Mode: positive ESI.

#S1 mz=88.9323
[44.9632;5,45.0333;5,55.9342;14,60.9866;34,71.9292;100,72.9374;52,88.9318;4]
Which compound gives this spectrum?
Reads as inorganic or metal-containing ion.

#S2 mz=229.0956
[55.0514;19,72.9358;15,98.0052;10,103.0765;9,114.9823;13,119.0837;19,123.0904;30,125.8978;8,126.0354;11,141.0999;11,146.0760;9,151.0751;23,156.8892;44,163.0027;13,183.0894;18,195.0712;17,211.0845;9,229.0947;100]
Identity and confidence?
Mass differences fit H2O to 211.0845, CH2O2 to 183.0894.

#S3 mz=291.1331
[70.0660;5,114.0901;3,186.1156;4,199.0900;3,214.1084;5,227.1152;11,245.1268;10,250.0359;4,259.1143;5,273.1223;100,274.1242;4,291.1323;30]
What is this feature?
Mass differences fit H2O to 273.1223. Tentative formulas, best first: C15H19N2O4+ (score 0.82, explains 46%). The first would be C15H18N2O4 as [M+H]+. If C15H19N2O4+: peaks explained: 273.1223 C15H17N2O3+, 245.1268 C14H17N2O2+.

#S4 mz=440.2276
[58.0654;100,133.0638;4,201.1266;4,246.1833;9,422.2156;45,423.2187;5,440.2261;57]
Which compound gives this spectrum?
Tentatively CN(C)CC(c1ccc(OC2OC(C(=O)O)C(O)C(O)C2O)cc1)C1(O)CCCCC1 or a related isomer (C22H33NO8, [M+H]+). Class: Organooxygen compounds.
Assigned peaks: m/z 58.0654 C3H8N+; m/z 201.1266 C14H17O+; m/z 422.2156 C22H32NO7+ loss of H2O; m/z 440.2261 C22H34NO8+ precursor
Possible structures for C22H33NO8 [M+H]+ (probability): CN(C)CC(c1ccc(OC2OC(C(=O)O)C(O)C(O)C2O)cc1)C1(O)CCCCC1: 68%; other: 32%

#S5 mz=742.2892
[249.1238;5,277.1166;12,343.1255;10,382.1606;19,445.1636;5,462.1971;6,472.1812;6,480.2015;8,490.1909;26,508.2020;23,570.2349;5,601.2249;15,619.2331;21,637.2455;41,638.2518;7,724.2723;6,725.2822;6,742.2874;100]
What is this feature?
Best ion formula, uncertain: C30H44N7O15+.
Assigned peaks: m/z 249.1238 C13H17N2O3+; m/z 570.2349 C19H36N7O13+; m/z 637.2455 C27H37N6O12+; m/z 725.2822 C30H43N7O14+•; m/z 742.2874 C30H44N7O15+ precursor

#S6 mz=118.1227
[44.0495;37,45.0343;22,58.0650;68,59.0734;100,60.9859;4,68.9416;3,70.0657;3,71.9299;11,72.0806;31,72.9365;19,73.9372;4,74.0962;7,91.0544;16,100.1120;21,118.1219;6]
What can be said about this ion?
[M+H]+ of C6H15NO, probably N,N-Diethylethanolamine, CCN(CC)CCO.
Assigned peaks: m/z 44.0495 C2H6N+ loss of C4H10O; m/z 45.0343 C2H5O+ loss of C4H11N; m/z 58.0650 C3H8N+ loss of C3H8O; m/z 72.0806 C4H10N+ loss of C2H6O; m/z 74.0962 C4H12N+ loss of C2H4O; m/z 100.1120 C6H14N+ loss of H2O; m/z 118.1219 C6H16NO+ precursor
Possible structures for C6H15NO [M+H]+ (probability): N,N-Diethylethanolamine, CCN(CC)CCO: 78%; other: 22%

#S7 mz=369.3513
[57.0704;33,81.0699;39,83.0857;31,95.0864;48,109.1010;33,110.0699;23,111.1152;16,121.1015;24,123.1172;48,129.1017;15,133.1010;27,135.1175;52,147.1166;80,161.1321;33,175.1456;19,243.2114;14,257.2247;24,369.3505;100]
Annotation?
Small ions: 161.1321 C12H17+, 147.1166 C11H15+, 133.1010 C10H13+, 123.1172 C9H15+, 121.1015 C9H13+, 109.1010 C8H13+, 83.0857 C6H11+, 81.0699 C6H9+, 57.0704 C4H9+.

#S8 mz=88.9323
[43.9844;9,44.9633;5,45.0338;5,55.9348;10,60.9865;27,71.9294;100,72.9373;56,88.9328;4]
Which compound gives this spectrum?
Reads as inorganic or metal-containing ion.

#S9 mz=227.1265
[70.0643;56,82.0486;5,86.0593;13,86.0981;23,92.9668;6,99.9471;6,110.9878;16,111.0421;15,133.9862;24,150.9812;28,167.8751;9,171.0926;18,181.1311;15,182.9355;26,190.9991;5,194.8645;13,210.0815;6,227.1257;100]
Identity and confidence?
Small ions: 70.0643 C4H8N+.

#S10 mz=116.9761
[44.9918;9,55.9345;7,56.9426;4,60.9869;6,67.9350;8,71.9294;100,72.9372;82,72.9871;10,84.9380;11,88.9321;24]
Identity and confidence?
Reads as inorganic or metal-containing ion.

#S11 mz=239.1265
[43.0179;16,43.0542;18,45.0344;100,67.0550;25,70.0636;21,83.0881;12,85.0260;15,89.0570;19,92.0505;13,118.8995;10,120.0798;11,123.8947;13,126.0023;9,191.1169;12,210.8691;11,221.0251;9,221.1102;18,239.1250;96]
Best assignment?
Small ions: 120.0798 C8H10N+, 43.0542 C3H7+, 43.0179 C2H3O+.

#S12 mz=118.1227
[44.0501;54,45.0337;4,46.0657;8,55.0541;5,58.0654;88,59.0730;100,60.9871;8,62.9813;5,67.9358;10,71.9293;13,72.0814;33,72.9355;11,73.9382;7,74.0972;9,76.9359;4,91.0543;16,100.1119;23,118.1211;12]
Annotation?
[M+H]+ of C6H15NO, probably N,N-Diethylethanolamine, CCN(CC)CCO.
Assigned peaks: m/z 44.0501 C2H6N+ loss of C4H10O; m/z 46.0657 C2H8N+ loss of C4H8O; m/z 55.0541 C4H7+ loss of C2H9NO; m/z 58.0654 C3H8N+ loss of C3H8O; m/z 72.0814 C4H10N+ loss of C2H6O; m/z 74.0972 C4H12N+ loss of C2H4O; m/z 100.1119 C6H14N+ loss of H2O; m/z 118.1211 C6H16NO+ precursor
Possible structures for C6H15NO [M+H]+ (probability): N,N-Diethylethanolamine, CCN(CC)CCO: 78%; other: 22%

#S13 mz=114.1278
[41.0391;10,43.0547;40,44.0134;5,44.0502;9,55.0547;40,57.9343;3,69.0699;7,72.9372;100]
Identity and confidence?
The ion is C7H16N+. Much of the strong signal is not assigned to this ion.

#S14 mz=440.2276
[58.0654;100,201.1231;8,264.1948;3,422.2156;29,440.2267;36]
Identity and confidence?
Tentatively CN(C)CC(c1ccc(OC2OC(C(=O)O)C(O)C(O)C2O)cc1)C1(O)CCCCC1 or a related isomer (C22H33NO8, [M+H]+).
Assigned peaks: m/z 58.0654 C3H8N+; m/z 422.2156 C22H32NO7+ loss of H2O; m/z 440.2267 C22H34NO8+ precursor
Possible structures for C22H33NO8 [M+H]+ (probability): CN(C)CC(c1ccc(OC2OC(C(=O)O)C(O)C(O)C2O)cc1)C1(O)CCCCC1: 68%; other: 32%

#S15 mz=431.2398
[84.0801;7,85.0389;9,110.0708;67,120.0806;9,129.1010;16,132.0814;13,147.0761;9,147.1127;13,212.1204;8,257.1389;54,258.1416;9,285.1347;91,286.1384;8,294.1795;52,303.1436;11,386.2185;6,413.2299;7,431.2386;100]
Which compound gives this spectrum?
[M+H]+ of C21H30N6O4; probably NCCCCC(NC(=O)C(Cc1ccccc1)NC(=O)C(N)Cc1cnc[nH]1)C(=O)O or a near isomer. Class: Polypeptides.
Assigned peaks: m/z 84.0801 C5H10N+; m/z 85.0389 C3H5N2O+; m/z 110.0708 C5H8N3+; m/z 120.0806 C8H10N+; m/z 132.0814 C9H10N+; m/z 147.0761 C5H11N2O3+; m/z 147.1127 C6H15N2O2+; m/z 257.1389 C14H17N4O+; m/z 285.1347 C15H17N4O2+; m/z 294.1795 C15H24N3O3+; m/z 303.1436 C15H19N4O3+; m/z 386.2185 C20H28N5O3+ loss of CH3NO; m/z 413.2299 C21H29N6O3+ loss of H2O; m/z 431.2386 C21H31N6O4+ precursor
Possible structures for C21H30N6O4 [M+H]+ (probability): NCCCCC(NC(=O)C(Cc1ccccc1)NC(=O)C(N)Cc1cnc[nH]1)C(=O)O: 74%; other: 26%

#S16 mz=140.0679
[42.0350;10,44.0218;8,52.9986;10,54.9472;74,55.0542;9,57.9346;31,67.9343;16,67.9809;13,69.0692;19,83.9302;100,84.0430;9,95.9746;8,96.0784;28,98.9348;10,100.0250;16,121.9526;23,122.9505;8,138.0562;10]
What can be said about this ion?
Best ion formula, uncertain: C5H11NNaO2+. The call may need more than this one scan. Much of the strong signal is not assigned to this ion.

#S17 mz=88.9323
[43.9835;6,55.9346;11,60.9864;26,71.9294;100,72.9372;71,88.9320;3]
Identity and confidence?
Reads as inorganic or metal-containing ion.

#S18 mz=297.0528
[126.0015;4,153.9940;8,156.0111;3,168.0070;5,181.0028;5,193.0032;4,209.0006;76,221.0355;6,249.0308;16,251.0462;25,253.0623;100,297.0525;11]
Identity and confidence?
Mass differences fit CO2 to 253.0623, CH2O2 to 251.0462.

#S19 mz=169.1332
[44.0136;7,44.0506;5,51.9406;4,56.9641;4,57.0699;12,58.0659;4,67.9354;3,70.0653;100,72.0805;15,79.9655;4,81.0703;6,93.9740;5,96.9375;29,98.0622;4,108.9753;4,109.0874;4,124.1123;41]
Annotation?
Best ion formula, uncertain: C9H17N2O+. The call may need more than this one scan.
Assigned peaks: m/z 44.0136 CH2NO+; m/z 57.0699 C4H9+; m/z 70.0653 C4H8N+ loss of C5H9NO; m/z 72.0805 C4H10N+ loss of C5H7NO; m/z 81.0703 C6H9+ loss of C3H8N2O; m/z 124.1123 C8H14N+ loss of CH3NO
Possible structures for C9H16N2O [M+H]+ (probability): CC1(C)CNC(=O)C2CCCN21: 5%; CC1(C)CN2CCCC2C(=O)N1 (in silico): 5%; other: 90%

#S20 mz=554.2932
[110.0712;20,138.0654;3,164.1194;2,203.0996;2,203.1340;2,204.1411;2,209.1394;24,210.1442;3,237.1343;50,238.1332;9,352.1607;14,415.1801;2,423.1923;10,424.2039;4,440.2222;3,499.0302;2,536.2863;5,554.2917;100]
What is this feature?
C24H40N7O8+; most likely C24H39N7O8 as [M+H]+. No structure assigned.
Assigned peaks: m/z 110.0712 C5H8N3+; m/z 138.0654 C6H8N3O+; m/z 209.1394 C10H17N4O+; m/z 237.1343 C11H17N4O2+; m/z 238.1332 C15H16N3+; m/z 352.1607 C15H22N5O5+; m/z 440.2222 C18H30N7O6+; m/z 554.2917 C24H40N7O8+ precursor

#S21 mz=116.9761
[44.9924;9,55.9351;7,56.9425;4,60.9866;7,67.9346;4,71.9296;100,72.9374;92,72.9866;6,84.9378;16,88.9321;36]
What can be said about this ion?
Reads as inorganic or metal-containing ion.

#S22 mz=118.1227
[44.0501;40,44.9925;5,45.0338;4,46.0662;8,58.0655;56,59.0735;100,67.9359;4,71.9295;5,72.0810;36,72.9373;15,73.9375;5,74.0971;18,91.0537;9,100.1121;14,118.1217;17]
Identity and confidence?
[M+H]+ of C6H15NO, probably N,N-Diethylethanolamine, CCN(CC)CCO.
Assigned peaks: m/z 44.0501 C2H6N+ loss of C4H10O; m/z 58.0655 C3H8N+ loss of C3H8O; m/z 72.0810 C4H10N+ loss of C2H6O; m/z 74.0971 C4H12N+ loss of C2H4O; m/z 100.1121 C6H14N+ loss of H2O; m/z 118.1217 C6H16NO+ precursor
Possible structures for C6H15NO [M+H]+ (probability): N,N-Diethylethanolamine, CCN(CC)CCO: 78%; other: 22%

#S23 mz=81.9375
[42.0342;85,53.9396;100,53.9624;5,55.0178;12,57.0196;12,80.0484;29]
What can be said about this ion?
Unknown.

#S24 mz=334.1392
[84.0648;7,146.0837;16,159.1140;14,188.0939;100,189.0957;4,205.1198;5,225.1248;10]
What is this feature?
Tentative formulas, best first: C16H20N3O5+ (score 0.24, explains 58%).

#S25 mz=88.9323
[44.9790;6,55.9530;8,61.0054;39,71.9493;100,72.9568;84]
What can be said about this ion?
Reads as inorganic or metal-containing ion.

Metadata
Source: Homo sapiens
Mass spectrometer: 6545 Q-TOF LC/MS
Project: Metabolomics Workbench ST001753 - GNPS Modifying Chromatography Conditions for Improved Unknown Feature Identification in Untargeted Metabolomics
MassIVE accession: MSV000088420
